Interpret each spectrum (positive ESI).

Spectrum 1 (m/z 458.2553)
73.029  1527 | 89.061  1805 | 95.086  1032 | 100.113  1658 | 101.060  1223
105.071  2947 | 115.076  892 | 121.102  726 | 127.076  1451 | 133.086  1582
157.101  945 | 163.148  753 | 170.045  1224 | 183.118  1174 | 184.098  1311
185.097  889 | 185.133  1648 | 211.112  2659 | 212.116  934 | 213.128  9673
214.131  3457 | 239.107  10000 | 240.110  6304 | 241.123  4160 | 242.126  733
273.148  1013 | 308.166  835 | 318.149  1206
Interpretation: Best ion formula, uncertain: C26H36NO6+. Confidence 0.65. Observed at 12.9 min.
Peaks: 73.029: C3H5O2+; 95.086: C7H11+; 100.113: C6H14N+; 101.060: C5H9O2+; 105.071: C8H9+; 115.076: C6H11O2+; 121.102: C9H13+; 127.076: C7H11O2+; 157.101: C12H13+; 163.148: C12H19+; 170.045: C7H8NO4+; 183.118: C14H15+; 184.098: C9H14NO3+; 185.097: C13H13O+; 185.133: C14H17+; 211.112: C15H15O+; 213.128: C15H17O+; 239.107: C16H15O2+; 241.123: C16H17O2+; 273.148: C17H21O3+; 308.166: C20H22NO2+; 318.149: C18H22O5+•

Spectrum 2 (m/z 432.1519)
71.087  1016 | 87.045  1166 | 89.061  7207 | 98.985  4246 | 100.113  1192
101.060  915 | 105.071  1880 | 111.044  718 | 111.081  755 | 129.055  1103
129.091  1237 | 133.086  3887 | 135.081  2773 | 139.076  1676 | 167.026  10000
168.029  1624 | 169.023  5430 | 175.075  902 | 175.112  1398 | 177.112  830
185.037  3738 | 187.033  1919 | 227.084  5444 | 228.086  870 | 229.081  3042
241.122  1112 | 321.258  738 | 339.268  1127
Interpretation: Low-mass fragments fit 105.071 C8H9+, 100.113 C6H14N+, 89.061 C4H9O2+, 87.045 C4H7O2+, 71.087 C5H11+. Often a marker: 89.061 (polyethylene glycol unit); isomers are possible. Observed at 12.9 min.

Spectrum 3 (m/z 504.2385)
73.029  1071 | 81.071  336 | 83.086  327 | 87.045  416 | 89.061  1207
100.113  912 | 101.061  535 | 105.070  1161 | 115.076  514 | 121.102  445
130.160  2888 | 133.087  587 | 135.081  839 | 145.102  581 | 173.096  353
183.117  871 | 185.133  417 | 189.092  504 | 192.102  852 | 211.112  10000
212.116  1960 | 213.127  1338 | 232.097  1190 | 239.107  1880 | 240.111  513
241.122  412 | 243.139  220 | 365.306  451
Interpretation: Low-mass fragments fit 145.102 C11H13+, 133.087 C6H13O3+, 130.160 C8H20N+, 115.076 C6H11O2+, 105.070 C8H9+, 101.061 C5H9O2+, 100.113 C6H14N+, 89.061 C4H9O2+, 73.029 C3H5O2+. Candidate ion formulas, none certain: C18H38N3O13+ 0.11. Observed at 12.9 min.

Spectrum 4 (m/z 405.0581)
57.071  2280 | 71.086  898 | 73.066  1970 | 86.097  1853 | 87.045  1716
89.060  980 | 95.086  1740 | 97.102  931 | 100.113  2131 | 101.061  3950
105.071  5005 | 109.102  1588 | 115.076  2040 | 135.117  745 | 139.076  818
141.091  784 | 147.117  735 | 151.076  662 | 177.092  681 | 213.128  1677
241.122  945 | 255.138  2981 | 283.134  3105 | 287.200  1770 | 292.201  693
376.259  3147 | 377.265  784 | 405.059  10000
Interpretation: Low-mass fragments fit 147.117 C11H15+, 135.117 C10H15+, 109.102 C8H13+, 105.071 C8H9+, 101.061 C5H9O2+, 100.113 C6H14N+, 97.102 C7H13+, 95.086 C7H11+, 89.060 C4H9O2+, 87.045 C4H7O2+, 86.097 C5H12N+, 73.066 C4H9O+, 71.086 C5H11+, 57.071 C4H9+. Often a marker: 89.060 (polyethylene glycol unit), 86.097 (leucine or isoleucine immonium); isomers are possible. Observed at 12.8 min.

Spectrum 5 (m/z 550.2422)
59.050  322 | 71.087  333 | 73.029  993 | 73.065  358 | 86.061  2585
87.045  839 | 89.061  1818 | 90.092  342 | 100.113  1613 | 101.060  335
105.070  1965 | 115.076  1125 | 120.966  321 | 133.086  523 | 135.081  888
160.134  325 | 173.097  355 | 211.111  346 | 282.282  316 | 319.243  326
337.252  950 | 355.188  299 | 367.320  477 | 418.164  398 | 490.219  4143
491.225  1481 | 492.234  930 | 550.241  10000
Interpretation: Low-mass fragments fit 105.070 C8H9+, 101.060 C5H9O2+, 100.113 C6H14N+, 90.092 C4H12NO+, 89.061 C4H9O2+, 87.045 C4H7O2+, 86.061 C4H8NO+, 73.065 C4H9O+, 73.029 C3H5O2+, 71.087 C5H11+, 59.050 C3H7O+. Often a marker: 89.061 (polyethylene glycol unit); isomers are possible. Observed at 12.9 min.

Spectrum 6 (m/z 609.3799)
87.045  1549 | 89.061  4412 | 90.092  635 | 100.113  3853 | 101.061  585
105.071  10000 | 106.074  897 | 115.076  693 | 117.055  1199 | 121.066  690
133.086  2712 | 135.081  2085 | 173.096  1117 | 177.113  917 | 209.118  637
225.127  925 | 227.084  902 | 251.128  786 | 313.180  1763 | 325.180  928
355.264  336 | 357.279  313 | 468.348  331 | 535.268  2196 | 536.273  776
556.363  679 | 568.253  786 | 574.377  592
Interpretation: Low-mass fragments fit 121.066 C8H9O+, 117.055 C5H9O3+, 115.076 C6H11O2+, 105.071 C8H9+, 101.061 C5H9O2+, 100.113 C6H14N+, 90.092 C4H12NO+, 89.061 C4H9O2+, 87.045 C4H7O2+. Often a marker: 89.061 (polyethylene glycol unit); isomers are possible. Observed at 12.9 min.

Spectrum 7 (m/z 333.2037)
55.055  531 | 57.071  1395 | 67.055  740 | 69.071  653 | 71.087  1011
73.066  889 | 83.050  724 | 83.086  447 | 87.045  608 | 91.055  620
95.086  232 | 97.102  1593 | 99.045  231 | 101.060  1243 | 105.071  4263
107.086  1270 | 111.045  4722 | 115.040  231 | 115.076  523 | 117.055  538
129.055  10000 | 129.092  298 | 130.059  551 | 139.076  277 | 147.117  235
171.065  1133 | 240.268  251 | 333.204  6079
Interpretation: Low-mass fragments fit 117.055 C5H9O3+, 107.086 C8H11+, 105.071 C8H9+, 101.060 C5H9O2+, 97.102 C7H13+, 91.055 C7H7+, 87.045 C4H7O2+, 83.050 C5H7O+, 73.066 C4H9O+, 71.087 C5H11+, 69.071 C5H9+, 67.055 C5H7+, 55.055 C4H7+. Candidate ion formulas, none certain: C18H30NaO4+ 0.43. Observed at 12.9 min.

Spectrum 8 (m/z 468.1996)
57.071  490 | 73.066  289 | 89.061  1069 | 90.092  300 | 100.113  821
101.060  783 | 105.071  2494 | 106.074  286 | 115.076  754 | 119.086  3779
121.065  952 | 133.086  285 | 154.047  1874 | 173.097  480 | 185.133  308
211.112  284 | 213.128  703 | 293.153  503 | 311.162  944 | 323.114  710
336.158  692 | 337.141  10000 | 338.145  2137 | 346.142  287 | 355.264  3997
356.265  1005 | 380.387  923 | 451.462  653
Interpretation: C24H31NNaO7+; most likely C24H31NO7 as [M+Na]+. No structure assigned. Confidence 0.85. Observed at 12.8 min.
Peaks: 57.071: C4H9+; 100.113: C6H14N+; 101.060: C5H9O2+; 105.071: C8H9+; 115.076: C6H11O2+; 119.086: C9H11+; 121.065: C8H9O+; 154.047: C5H9NNaO3+; 173.097: C12H13O+; 213.128: C15H17O+; 311.162: C18H24NaO3+; 323.114: C16H19O7+; 336.158: C19H23NNaO3+; 337.141: C19H22NaO4+

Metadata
Source: Fusarium fujikuroi
Mass spectrometer: Q Exactive
Sample metadata: medium: low-nitrogen ICI medium (6 mM NH4NO3); treatment: unconditioned medium control; material: culture extract
Study: Fusarium
Keywords: Co-Culture 10% ICI 100% ICI
